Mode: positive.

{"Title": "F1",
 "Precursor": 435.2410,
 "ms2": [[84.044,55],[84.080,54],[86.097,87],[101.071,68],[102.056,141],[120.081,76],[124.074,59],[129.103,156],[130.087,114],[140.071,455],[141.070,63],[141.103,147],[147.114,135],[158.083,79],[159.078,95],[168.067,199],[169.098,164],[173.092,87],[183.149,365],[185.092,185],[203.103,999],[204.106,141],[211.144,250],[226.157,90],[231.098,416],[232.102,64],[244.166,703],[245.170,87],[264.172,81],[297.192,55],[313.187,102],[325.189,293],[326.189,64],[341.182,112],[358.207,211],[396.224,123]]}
Probably not a sample metabolite as such: magnesium adduct ion, MgC15H38N3O8Na+. Retention time: 188 s.

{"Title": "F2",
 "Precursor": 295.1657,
 "ms2": [[86.097,208,"C5H12N+"],[95.051,12],[110.072,45],[119.050,12],[120.043,11],[120.082,52,"C8H10N+ (C7H13NO4 lost)"],[121.052,12],[123.043,26],[130.063,10],[136.074,106],[149.075,10],[156.077,12],[164.094,999,"C9H12N2O+•"],[165.055,61,"C9H9O3+ (C6H14N2O lost)"],[165.095,92],[166.060,14],[182.081,18]]}
Likely H-Leu-Tyr-OH, CC(C)CC(N)C(=O)NC(Cc1ccc(O)cc1)C(=O)O or a close isomer (C15H22N2O4, [M+H]+). Class: Carboxylic acids and derivatives. Retention time: 182 s.
Ranked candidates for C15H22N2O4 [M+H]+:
- 15% H-Leu-Tyr-OH, CC(C)CC(N)C(=O)NC(Cc1ccc(O)cc1)C(=O)O
- 8% Ile-Tyr, CCC(C)C(N)C(=O)NC(Cc1ccc(O)cc1)C(=O)O
- 4% 2-(6-aminohexanoylamino)-3-(4-hydroxyphenyl)propanoic acid, NCCCCCC(=O)NC(Cc1ccc(O)cc1)C(=O)O
- 73% not listed

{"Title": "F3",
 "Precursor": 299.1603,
 "ms2": [[110.071,66],[136.064,82],[182.079,105],[195.114,49,"C10H15N2O2+ (C4H8O3 lost)"],[211.109,999,"C10H15N2O3+ (C4H8O2 lost)"],[212.113,57],[225.121,82],[239.136,53],[240.147,236,"C12H20N2O3+•"],[255.098,65,"C11H15N2O5+ (C3H8 lost)"],[299.160,292,"precursor"]]}
Best ion formula, uncertain: C14H23N2O5+. Retention time: 107 s.

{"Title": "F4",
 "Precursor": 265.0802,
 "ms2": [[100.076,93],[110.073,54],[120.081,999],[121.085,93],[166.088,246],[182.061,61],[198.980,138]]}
By mass alone: 100.076 C5H10NO+. Retention time: 92 s.

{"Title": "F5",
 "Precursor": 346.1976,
 "ms2": [[86.097,848,"C5H12N+"],[87.100,132],[88.043,87],[102.054,61],[110.071,143,"C5H8N3+"],[112.088,68],[116.070,100,"C5H10NO2+"],[118.088,83],[120.080,200,"C8H10N+"],[127.089,196],[129.102,88,"C6H13N2O+"],[132.102,520,"C6H14NO2+"],[136.076,96,"C8H10NO+"],[141.065,61,"C6H9N2O2+"],[141.102,327,"C7H13N2O+"],[142.087,69,"C7H12NO2+"],[142.103,75],[143.120,135],[152.070,189,"C8H10NO2+ (C7H18N2O4 lost)"],[156.078,112],[156.103,62],[159.093,58],[166.088,182],[169.097,470,"C8H13N2O2+ (C7H15NO4 lost)"],[183.113,228,"C9H15N2O2+ (C6H13NO4 lost)"],[187.108,999,"C8H15N2O3+ (C7H13NO3 lost)"],[188.110,65],[198.076,88,"C9H12NO4+ (C6H16N2O2 lost)"],[201.123,787,"C9H17N2O3+ (C6H11NO3 lost)"],[202.124,154],[212.094,260,"C13H12N2O+•"],[215.102,89],[229.116,134],[233.116,122,"C12H15N3O2+•"],[247.127,342],[258.154,72]]}
Likely formula C15H27N3O6 ([M+H]+, ion C15H28N3O6+). Retention time: 210 s.
Ranked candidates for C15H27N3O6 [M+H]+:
- 11% Val-Asp-Leu, CC(C)CC(NC(=O)C(CC(=O)O)NC(=O)C(N)C(C)C)C(=O)O
- 89% not listed

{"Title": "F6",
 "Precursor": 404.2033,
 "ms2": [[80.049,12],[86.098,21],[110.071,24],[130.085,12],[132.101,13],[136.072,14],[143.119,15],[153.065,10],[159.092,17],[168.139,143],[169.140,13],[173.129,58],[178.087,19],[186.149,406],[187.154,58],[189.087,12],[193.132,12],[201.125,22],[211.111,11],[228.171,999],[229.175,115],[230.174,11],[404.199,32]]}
Mass differences fit C6H8O6 to 228.171. By mass alone: 173.129 C8H17N2O2+, 168.139 C10H18NO+. Tentative formulas, best first: C17H30N3O8+ (71% of fragment height). Retention time: 184 s.

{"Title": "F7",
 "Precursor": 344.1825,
 "ms2": [[84.044,54,"C4H6NO+"],[86.097,279,"C5H12N+"],[88.040,131,"C3H6NO2+"],[110.025,66],[110.071,270,"C5H8N3+"],[125.071,376,"C6H9N2O+"],[129.102,72,"C6H13N2O+"],[154.064,50],[156.078,110],[167.081,209],[171.075,102],[175.116,138],[183.150,74,"C10H19N2O+ (C5H7NO5 lost)"],[185.092,863,"C8H13N2O3+ (C7H13NO3 lost)"],[186.099,55],[196.060,199],[213.086,190],[223.156,56],[226.121,56],[229.154,999,"C11H21N2O3+ (C4H5NO3 lost)"],[230.156,90],[237.133,65],[239.139,493,"C12H19N2O3+ (C3H7NO3 lost)"],[267.133,137,"C13H19N2O4+ (C2H7NO2 lost)"],[304.162,52],[309.142,390]]}
[M+H]+ of C15H25N3O6; a weak lead is Asp-Pro-Ile, CCC(C)C(NC(=O)C1CCCN1C(=O)C(N)CC(=O)O)C(=O)O or something close to it. Retention time: 185 s.
Ranked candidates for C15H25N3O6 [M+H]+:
- 17% Asp-Pro-Ile, CCC(C)C(NC(=O)C1CCCN1C(=O)C(N)CC(=O)O)C(=O)O
- 12% Asp-Pro-Leu, CC(C)CC(NC(=O)C1CCCN1C(=O)C(N)CC(=O)O)C(=O)O
- 71% not listed

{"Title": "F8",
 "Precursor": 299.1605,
 "ms2": [[86.097,65,"C5H12N+"],[110.071,93],[116.070,47,"C5H10NO2+ (C9H13NO3 lost)"],[159.120,48],[168.064,46],[177.101,100],[193.099,51],[195.114,69,"C10H15N2O2+ (C4H8O3 lost)"],[196.113,41],[211.109,999,"C10H15N2O3+ (C4H8O2 lost)"],[212.111,97],[225.124,55,"C11H17N2O3+ (C3H6O2 lost)"],[240.145,243],[241.117,42],[241.153,64],[255.100,45],[299.161,169,"precursor"]]}
Best ion formula, uncertain: C14H23N2O5+. This ion alone may not settle the call. Retention time: 109 s.

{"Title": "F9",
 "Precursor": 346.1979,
 "ms2": [[84.081,107,"C5H10N+"],[86.097,885,"C5H12N+"],[87.099,78],[88.041,47],[96.081,48,"C6H10N+"],[102.055,50,"C4H8NO2+"],[110.072,205,"C5H8N3+"],[116.069,64],[118.085,156],[120.082,175],[127.088,102],[129.102,180,"C6H13N2O+"],[130.087,50,"C6H12NO2+"],[138.091,107,"C8H12NO+"],[141.102,234,"C7H13N2O+"],[142.085,97],[142.107,67],[147.115,63],[152.072,152,"C8H10NO2+ (C7H18N2O4 lost)"],[155.119,80,"C8H15N2O+ (C7H13NO5 lost)"],[156.079,80],[156.102,342,"C8H14NO2+ (C7H14N2O4 lost)"],[169.100,54],[170.061,47,"C11H8NO+ (C4H20N2O5 lost)"],[183.111,144],[184.099,72],[187.109,225,"C8H15N2O3+ (C7H13NO3 lost)"],[187.143,107],[201.123,999,"C9H17N2O3+ (C6H11NO3 lost)"],[202.125,70],[213.121,64],[215.138,77,"C10H19N2O3+ (C5H9NO3 lost)"],[229.119,65,"C10H17N2O4+ (C5H11NO2 lost)"],[233.114,73,"C9H17N2O5+ (C6H11NO lost)"],[244.164,114],[264.143,61]]}
Likely formula C15H27N3O6 ([M+H]+, ion C15H28N3O6+). This scan alone may not settle the call. Retention time: 207 s.

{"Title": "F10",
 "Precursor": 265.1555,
 "ms2": [[100.076,105,"C5H10NO+ (C9H11NO2 lost)"],[103.055,49,"C8H7+ (C6H14N2O3 lost)"],[107.049,21],[120.081,999,"C8H10N+ (C6H11NO3 lost)"],[121.084,79],[131.049,28],[149.060,21],[166.087,225,"C9H12NO2+ (C5H9NO lost)"],[167.090,21]]}
[M+H]+ of C14H20N2O3; a weak lead is 2-(5-aminopentanoylamino)-3-phenylpropanoic acid, NCCCCC(=O)NC(Cc1ccccc1)C(=O)O or something close to it. Class: Carboxylic acids and derivatives. Retention time: 87 s.
Ranked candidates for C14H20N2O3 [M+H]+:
- 20% 2-(5-aminopentanoylamino)-3-phenylpropanoic acid, NCCCCC(=O)NC(Cc1ccccc1)C(=O)O
- 11% 2-(4-aminopentanoylamino)-3-phenylpropanoic acid, CC(N)CCC(=O)NC(Cc1ccccc1)C(=O)O
- 4% 2-[(4-amino-2-methylbutanoyl)amino]-3-phenylpropanoic acid, CC(CCN)C(=O)NC(Cc1ccccc1)C(=O)O
- 65% not listed

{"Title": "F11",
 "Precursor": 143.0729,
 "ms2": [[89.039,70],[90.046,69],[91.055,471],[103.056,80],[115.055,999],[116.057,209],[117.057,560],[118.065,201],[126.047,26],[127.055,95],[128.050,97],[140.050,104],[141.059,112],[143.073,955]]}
By mass alone: 128.050 C9H6N+, 127.055 C10H7+, 115.055 C9H7+, 91.055 C7H7+, 89.039 C7H5+. Retention time: 165 s.

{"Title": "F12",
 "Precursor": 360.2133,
 "ms2": [[84.044,166,"C4H6NO+"],[84.081,128,"C5H10N+"],[86.097,999,"C5H12N+"],[87.099,65],[102.055,467,"C4H8NO2+"],[110.072,225],[116.070,131,"C5H10NO2+"],[118.087,211,"C5H12NO2+"],[120.080,369,"C8H10N+"],[129.068,58],[129.101,146],[132.102,283,"C6H14NO2+"],[133.103,94],[136.078,62],[138.091,73,"C8H12NO+"],[143.117,81,"C7H15N2O+"],[155.119,77],[157.135,118],[161.098,83],[183.111,739],[184.116,137],[185.165,67,"C10H21N2O+ (C6H9NO5 lost)"],[197.128,516,"C10H17N2O2+ (C6H13NO4 lost)"],[201.123,491,"C9H17N2O3+ (C7H13NO3 lost)"],[212.107,74,"C14H14NO+ (C2H16N2O5 lost)"],[213.123,118,"C10H17N2O3+ (C6H13NO3 lost)"],[215.138,656,"C10H19N2O3+ (C6H11NO3 lost)"],[216.099,59,"C8H14N3O4+ (C8H16O2 lost)"],[217.138,87],[225.127,66],[229.119,743,"C10H17N2O4+ (C6H13NO2 lost)"],[230.121,133],[243.135,545,"C11H19N2O4+ (C5H11NO2 lost)"],[244.133,63,"C15H18NO2+ (CH12N2O4 lost)"],[245.149,77],[261.147,57]]}
Likely formula C16H29N3O6 ([M+H]+, ion C16H30N3O6+). Retention time: 213 s.

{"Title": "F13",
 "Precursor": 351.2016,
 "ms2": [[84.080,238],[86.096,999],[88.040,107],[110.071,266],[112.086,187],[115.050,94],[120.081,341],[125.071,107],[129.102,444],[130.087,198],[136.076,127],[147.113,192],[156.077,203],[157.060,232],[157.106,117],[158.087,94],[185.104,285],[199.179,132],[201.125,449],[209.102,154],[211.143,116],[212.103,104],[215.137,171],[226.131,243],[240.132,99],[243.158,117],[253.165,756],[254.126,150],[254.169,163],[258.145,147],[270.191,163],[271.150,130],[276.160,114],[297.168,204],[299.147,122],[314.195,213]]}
By mass alone: 156.077 C6H10N3O2+, 147.113 C6H15N2O2+, 136.076 C8H10NO+, 130.087 C6H12NO2+, 125.071 C6H9N2O+, 120.081 C8H10N+, 115.050 C4H7N2O2+, 112.086 C5H10N3+, 110.071 C5H8N3+, 88.040 C3H6NO2+, 86.096 C5H12N+, 84.080 C5H10N+. Retention time: 187 s.

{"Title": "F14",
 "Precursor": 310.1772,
 "ms2": [[98.060,131,"C5H8NO+"],[116.071,382,"C5H10NO2+ (C10H14N2O2 lost)"],[126.055,194,"C6H8NO2+ (C9H16N2O2 lost)"],[136.075,44,"C8H10NO+ (C7H14N2O3 lost)"],[137.046,132,"C7H7NO2+•"],[147.110,65],[167.120,65],[213.124,999,"C10H17N2O3+ (C5H7NO lost)"],[214.127,217],[244.119,62],[310.176,60,"precursor"]]}
[M+H]+ of C15H23N3O4; a weak lead is Pro-Pro-Pro, O=C(O)C1CCCN1C(=O)C1CCCN1C(=O)C1CCCN1 or something close to it. This scan alone may not settle the call. Retention time: 66 s.
Ranked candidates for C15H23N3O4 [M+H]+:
- 70% Pro-Pro-Pro, O=C(O)C1CCCN1C(=O)C1CCCN1C(=O)C1CCCN1
- 30% not listed

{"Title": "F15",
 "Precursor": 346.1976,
 "ms2": [[84.045,145,"C4H6NO+"],[84.081,76,"C5H10N+"],[86.097,389,"C5H12N+"],[102.055,338,"C4H8NO2+"],[110.072,270,"C5H8N3+"],[112.085,50],[116.071,56,"C5H10NO2+"],[118.087,364,"C5H12NO2+"],[120.081,58,"C8H10N+"],[127.086,59],[129.102,167,"C6H13N2O+"],[130.065,64,"C9H8N+"],[130.090,74],[136.075,81,"C8H10NO+"],[141.102,76,"C7H13N2O+"],[155.084,123],[155.118,156,"C8H15N2O+ (C7H13NO5 lost)"],[156.079,193],[156.102,82,"C8H14NO2+ (C7H14N2O4 lost)"],[156.124,54],[157.098,53,"C7H13N2O2+ (C8H15NO4 lost)"],[159.088,53],[166.063,62],[170.060,48,"C11H8NO+ (C4H20N2O5 lost)"],[183.113,999,"C9H15N2O2+ (C6H13NO4 lost)"],[184.115,100],[199.181,96,"C11H23N2O+ (C4H5NO5 lost)"],[201.124,587,"C9H17N2O3+ (C6H11NO3 lost)"],[202.124,91],[209.142,46],[215.140,51,"C10H19N2O3+ (C5H9NO3 lost)"],[223.155,101,"C10H23O5+ (C5H5N3O lost)"],[229.119,726,"C10H17N2O4+ (C5H11NO2 lost)"],[230.118,84,"C14H16NO2+ (CH12N2O4 lost)"],[290.160,72,"C13H24NO6+ (C2H4N2 lost)"],[332.208,68]]}
[M+H]+ of C15H27N3O6; a weak lead is Glu-Val-Val, CC(C)C(NC(=O)C(NC(=O)C(N)CCC(=O)O)C(C)C)C(=O)O or something close to it. Retention time: 190 s.
Ranked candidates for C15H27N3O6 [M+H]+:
- 37% Glu-Val-Val, CC(C)C(NC(=O)C(NC(=O)C(N)CCC(=O)O)C(C)C)C(=O)O
- 63% not listed

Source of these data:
Source: Kyphosus
Mass spectrometer: maXis
Preparation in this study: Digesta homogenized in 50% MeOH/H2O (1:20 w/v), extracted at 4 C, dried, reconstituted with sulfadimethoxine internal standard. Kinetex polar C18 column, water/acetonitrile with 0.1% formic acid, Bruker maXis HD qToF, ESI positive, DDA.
Sample: extract: 50% MeOH/H2O; material: gut digesta; method: polar C18, ESI positive, DDA, maXis HD; gut section: midgut 2
Title: Fishgut Samples from Kona June 2019
